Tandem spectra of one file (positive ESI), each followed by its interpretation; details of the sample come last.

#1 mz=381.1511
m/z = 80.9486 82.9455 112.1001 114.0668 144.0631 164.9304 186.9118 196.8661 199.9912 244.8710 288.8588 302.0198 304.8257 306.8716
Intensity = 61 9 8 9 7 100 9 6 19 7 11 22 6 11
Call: The ion is C14H25N2O10+. A better scan would help confirm this. Much of the strong signal is not assigned to this ion. Elutes at 40 s.

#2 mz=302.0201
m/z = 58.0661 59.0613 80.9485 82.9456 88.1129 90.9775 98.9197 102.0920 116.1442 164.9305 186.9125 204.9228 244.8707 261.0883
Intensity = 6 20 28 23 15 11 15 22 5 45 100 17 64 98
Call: Fragments with one fitting formula: 88.1129 C5H14N+, 59.0613 C2H7N2+. Elutes at 41 s.

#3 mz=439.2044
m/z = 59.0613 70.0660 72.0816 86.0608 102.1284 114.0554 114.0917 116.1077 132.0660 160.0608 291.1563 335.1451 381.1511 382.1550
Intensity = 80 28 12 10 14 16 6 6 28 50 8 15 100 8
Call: Fragments with one fitting formula: 132.0660 C5H10NO3+, 116.1077 C6H14NO+, 114.0917 C6H12NO+, 114.0554 C5H8NO2+, 102.1284 C6H16N+, 86.0608 C4H8NO+, 72.0816 C4H10N+, 70.0660 C4H8N+. Elutes at 39 s.

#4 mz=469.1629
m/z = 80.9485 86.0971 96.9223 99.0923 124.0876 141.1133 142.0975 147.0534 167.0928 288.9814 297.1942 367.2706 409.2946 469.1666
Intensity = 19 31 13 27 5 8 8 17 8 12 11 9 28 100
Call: Fragments with one fitting formula: 124.0876 C6H10N3+, 99.0923 C5H11N2+, 86.0971 C5H12N+. Elutes at 50 s.

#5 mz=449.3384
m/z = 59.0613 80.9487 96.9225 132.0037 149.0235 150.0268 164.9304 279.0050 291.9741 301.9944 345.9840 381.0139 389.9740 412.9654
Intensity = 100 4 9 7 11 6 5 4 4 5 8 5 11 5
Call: Best ion formula, uncertain: C26H45N2O4+. Confidence 0.55. Elutes at 40 s.
Peaks:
- m/z 59.0613 C2H7N2+
- m/z 149.0235 C8H5O3+

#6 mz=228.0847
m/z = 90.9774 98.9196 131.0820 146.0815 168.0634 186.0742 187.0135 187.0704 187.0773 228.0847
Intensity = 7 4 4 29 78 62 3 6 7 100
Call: Mass differences fit C2H2O to 186.0742, C2H4O2 to 168.0634. Fragments with one fitting formula: 146.0815 C6H12NO3+. Elutes at 45 s.

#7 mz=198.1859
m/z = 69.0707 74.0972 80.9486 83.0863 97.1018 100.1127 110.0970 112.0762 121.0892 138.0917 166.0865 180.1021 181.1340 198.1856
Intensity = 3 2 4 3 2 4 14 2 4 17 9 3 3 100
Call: Best ion formula, uncertain: C12H24NO+. Elutes at 48 s.

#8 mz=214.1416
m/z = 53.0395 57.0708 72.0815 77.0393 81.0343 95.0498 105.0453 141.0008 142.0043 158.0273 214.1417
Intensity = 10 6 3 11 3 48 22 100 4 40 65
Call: The ion is C9H21NNaO3+. This ion alone may not settle the call. Much of the strong signal is not assigned to this ion. Elutes at 52 s.

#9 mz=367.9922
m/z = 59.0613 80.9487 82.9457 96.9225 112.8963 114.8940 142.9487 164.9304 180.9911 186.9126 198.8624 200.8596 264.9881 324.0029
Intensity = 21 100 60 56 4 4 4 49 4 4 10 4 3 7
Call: Likely inorganic or metal-containing ion. Confidence 0.80. Elutes at 43 s.

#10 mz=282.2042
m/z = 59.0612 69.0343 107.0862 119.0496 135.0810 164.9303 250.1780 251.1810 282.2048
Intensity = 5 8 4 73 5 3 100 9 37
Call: Mass differences fit CH4O to 250.1780. Fragments with one fitting formula: 69.0343 C4H5O+, 59.0612 C2H7N2+. Elutes at 51 s.

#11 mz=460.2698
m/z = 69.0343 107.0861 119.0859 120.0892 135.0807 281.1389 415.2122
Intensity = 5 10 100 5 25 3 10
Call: Fragments with one fitting formula: 119.0859 C9H11+, 107.0861 C8H11+, 69.0343 C4H5O+. Elutes at 55 s.

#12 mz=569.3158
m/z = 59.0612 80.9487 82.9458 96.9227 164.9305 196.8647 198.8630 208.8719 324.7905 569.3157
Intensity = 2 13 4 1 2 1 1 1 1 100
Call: Best ion formula, uncertain: C24H50NaO13+. This ion alone may not settle the call. Elutes at 46 s.

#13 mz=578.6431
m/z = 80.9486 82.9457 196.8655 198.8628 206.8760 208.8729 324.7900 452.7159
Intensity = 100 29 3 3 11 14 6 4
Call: Likely inorganic or metal-containing ion. Confidence 0.80. Elutes at 44 s.

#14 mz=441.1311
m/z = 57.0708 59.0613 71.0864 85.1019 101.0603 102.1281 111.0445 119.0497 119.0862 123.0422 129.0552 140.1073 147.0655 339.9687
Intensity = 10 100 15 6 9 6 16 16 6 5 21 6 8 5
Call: Fragments with one fitting formula: 129.0552 C6H9O3+, 119.0862 C9H11+, 111.0445 C6H7O2+, 102.1281 C6H16N+, 101.0603 C5H9O2+, 85.1019 C6H13+, 71.0864 C5H11+, 59.0613 C2H7N2+. Elutes at 53 s.

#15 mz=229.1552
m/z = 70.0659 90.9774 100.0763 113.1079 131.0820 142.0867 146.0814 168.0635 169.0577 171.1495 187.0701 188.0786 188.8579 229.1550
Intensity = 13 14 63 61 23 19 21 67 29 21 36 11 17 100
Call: Likely formula C11H20N2O3 ([M+H]+, ion C11H21N2O3+). A better scan would help confirm this. Confidence 0.71. Elutes at 42 s.
Peaks:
- m/z 70.0659 C4H8N+
- m/z 100.0763 C5H10NO+
- m/z 113.1079 C6H13N2+
- m/z 131.0820 C5H11N2O2+
- m/z 142.0867 C7H12NO2+
- m/z 146.0814 C6H12NO3+
- m/z 171.1495 C9H19N2O+
- m/z 229.1550 precursor

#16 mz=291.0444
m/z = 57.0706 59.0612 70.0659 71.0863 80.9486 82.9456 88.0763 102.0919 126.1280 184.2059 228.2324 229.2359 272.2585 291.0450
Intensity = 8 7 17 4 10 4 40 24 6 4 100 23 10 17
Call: Fragments with one fitting formula: 88.0763 C4H10NO+, 70.0659 C4H8N+, 59.0612 C2H7N2+, 57.0706 C4H9+. Elutes at 52 s.

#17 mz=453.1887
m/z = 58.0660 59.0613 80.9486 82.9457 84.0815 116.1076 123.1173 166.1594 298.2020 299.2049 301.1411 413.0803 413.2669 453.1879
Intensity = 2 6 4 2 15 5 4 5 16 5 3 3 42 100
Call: Fragments with one fitting formula: 166.1594 C11H20N+, 123.1173 C9H15+, 116.1076 C6H14NO+, 84.0815 C5H10N+, 59.0613 C2H7N2+. Elutes at 51 s.

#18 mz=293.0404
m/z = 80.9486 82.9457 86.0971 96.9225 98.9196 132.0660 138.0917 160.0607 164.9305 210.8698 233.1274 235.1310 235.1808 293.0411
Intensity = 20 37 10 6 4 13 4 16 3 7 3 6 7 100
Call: Fragments with one fitting formula: 86.0971 C5H12N+. Elutes at 49 s.

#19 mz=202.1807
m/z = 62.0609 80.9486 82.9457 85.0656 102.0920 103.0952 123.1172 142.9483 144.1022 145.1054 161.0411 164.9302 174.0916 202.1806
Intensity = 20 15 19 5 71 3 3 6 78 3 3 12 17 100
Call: [M+H]+ of C11H23NO2; best candidate, uncertain: 4-Hydroxy-1-(2-hydroxyethyl)-2,2,6,6-tetramethylpiperidine, CC1(C)CC(O)CC(C)(C)N1CCO. Confidence 0.68. Elutes at 41 s.
Possible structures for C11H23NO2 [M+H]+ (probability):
- 4-Hydroxy-1-(2-hydroxyethyl)-2,2,6,6-tetramethylpiperidine, CC1(C)CC(O)CC(C)(C)N1CCO: 0.68
- 1-hydroxy-2,2,6-trimethyl-6-propylpiperidin-4-ol, CCCC1(C)CC(O)CC(C)(C)N1O: 0.06
- 1-(2-hydroxyethyl)-2,2,5,5-tetramethylpiperidin-4-ol, CC1(C)CN(CCO)C(C)(C)CC1O: 0.06
- other: 0.20
Peaks:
- m/z 62.0609 C2H8NO+
- m/z 85.0656 C5H9O+
- m/z 102.0920 C5H12NO+
- m/z 123.1172 C9H15+
- m/z 144.1022 C7H14NO2+
- m/z 202.1806 precursor

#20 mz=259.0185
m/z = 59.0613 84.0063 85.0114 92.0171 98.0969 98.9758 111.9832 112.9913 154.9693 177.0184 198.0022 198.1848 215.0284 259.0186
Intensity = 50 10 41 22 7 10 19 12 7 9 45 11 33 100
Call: Likely formula C7H12N2O3S2 ([M+Na]+, ion C7H12N2NaO3S2+). Confidence 0.71. Elutes at 50 s.
Possible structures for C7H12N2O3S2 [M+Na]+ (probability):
- NC(=O)CSSCC=CCOC(N)=O (in silico): 0.12
- other: 0.88
Peaks:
- m/z 59.0613 C2H7N2+
- m/z 84.0063 CH3NNaO2+
- m/z 85.0114 C4H5S+
- m/z 92.0171 C2H6NOS+
- m/z 98.0969 C6H12N+
- m/z 111.9832 C2H3NNaOS+
- m/z 198.0022 C6H9NNaOS2+
- m/z 259.0186 precursor

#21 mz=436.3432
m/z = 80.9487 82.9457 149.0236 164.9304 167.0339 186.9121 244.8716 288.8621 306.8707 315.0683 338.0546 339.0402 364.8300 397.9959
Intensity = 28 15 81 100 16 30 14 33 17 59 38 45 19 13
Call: The ion is C26H46NO4+. Much of the strong signal is not assigned to this ion. Elutes at 40 s.

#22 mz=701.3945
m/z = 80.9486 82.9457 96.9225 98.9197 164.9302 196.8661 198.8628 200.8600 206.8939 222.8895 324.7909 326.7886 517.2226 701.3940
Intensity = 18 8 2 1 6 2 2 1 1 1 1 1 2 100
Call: Best ion formula, uncertain: C30H62NaO16+. This ion alone may not settle the call. Elutes at 44 s.

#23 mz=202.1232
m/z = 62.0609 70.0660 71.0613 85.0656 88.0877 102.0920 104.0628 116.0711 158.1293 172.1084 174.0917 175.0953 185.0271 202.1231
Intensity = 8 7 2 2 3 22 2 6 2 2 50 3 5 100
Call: Likely formula C13H15NO ([M+H]+, ion C13H16NO+). Confidence 0.73. Elutes at 40 s.
Possible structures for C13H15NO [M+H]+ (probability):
- 6-ethoxy-2,4-dimethylquinoline, CCOc1ccc2nc(C)cc(C)c2c1: 0.46
- other: 0.54
Peaks:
- m/z 62.0609 C2H8NO+
- m/z 70.0660 C4H8N+
- m/z 102.0920 C5H12NO+
- m/z 174.0917 C11H12NO+
- m/z 202.1231 precursor

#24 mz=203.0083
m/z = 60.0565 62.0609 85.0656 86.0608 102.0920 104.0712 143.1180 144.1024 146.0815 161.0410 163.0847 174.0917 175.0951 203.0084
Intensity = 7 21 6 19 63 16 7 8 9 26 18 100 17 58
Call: No annotation. Elutes at 50 s.

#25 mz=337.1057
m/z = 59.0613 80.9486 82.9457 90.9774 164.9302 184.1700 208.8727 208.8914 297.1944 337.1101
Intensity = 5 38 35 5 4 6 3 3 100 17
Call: Best ion formula, uncertain: C18H18NaO5+. The call may need more than this one scan. Much of the strong signal is not assigned to this ion. Elutes at 48 s.

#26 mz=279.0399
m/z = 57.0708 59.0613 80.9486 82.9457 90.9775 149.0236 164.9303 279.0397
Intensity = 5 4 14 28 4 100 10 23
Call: Best ion formula, uncertain: C8H17KO6P+. This ion alone may not settle the call. Elutes at 48 s.

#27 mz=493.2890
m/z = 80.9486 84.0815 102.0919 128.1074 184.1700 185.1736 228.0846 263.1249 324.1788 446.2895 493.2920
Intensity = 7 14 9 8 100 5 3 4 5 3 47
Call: Fragments with one fitting formula: 128.1074 C7H14NO+, 102.0919 C5H12NO+, 84.0815 C5H10N+. Elutes at 49 s.

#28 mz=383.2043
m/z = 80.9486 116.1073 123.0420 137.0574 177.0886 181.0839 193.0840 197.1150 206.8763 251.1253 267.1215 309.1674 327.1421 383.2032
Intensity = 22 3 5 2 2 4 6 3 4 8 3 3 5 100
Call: Mass differences fit C4H8 to 327.1421. Fragments with one fitting formula: 116.1073 C6H14NO+. Elutes at 49 s.

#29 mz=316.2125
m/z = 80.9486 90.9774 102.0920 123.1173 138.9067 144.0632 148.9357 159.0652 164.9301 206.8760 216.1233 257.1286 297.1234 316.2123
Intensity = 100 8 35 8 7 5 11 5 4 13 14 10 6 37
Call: Best ion formula, uncertain: C16H30NO5+. A better scan would help confirm this. Much of the strong signal is not assigned to this ion. Elutes at 45 s.

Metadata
Source: Homo sapiens
Preparation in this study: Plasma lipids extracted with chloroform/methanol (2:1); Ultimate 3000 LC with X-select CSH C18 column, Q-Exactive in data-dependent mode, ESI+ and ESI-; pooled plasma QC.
Method: positive mode (ESI+)
Extract: chloroform/methanol (2:1)
Material: plasma
Project: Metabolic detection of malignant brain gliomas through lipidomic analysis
Tags: Malignant brain gliomas, Lipidomics
